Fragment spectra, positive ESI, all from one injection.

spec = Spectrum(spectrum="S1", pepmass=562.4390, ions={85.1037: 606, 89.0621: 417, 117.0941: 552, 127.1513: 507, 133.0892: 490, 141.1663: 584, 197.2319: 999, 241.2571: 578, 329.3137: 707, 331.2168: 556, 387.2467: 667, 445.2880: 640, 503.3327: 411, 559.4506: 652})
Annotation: No annotation. It comes off at 11.5 min.

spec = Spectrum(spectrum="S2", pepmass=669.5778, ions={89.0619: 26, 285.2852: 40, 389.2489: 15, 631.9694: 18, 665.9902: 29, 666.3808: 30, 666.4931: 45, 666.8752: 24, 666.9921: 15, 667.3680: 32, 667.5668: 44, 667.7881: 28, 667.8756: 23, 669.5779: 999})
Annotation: Unassigned. It comes off at 12.1 min.

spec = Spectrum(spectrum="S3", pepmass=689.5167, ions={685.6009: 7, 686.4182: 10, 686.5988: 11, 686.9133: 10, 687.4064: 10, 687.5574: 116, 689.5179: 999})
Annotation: Likely inorganic or metal-containing ion. (p = 0.80). It comes off at 12.5 min.

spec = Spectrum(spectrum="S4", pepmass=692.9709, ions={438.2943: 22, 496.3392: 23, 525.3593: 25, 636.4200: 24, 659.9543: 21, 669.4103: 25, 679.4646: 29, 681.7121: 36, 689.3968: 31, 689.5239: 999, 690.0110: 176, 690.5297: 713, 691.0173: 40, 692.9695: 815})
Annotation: Likely inorganic or metal-containing ion. (p = 0.80). It comes off at 13.1 min.

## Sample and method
Source given for the study: food metagenome
Acquired on: maXis
Method: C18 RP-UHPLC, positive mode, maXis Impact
Extract: ethanol
Title: GFOP - Food - Plate8 normalLQ
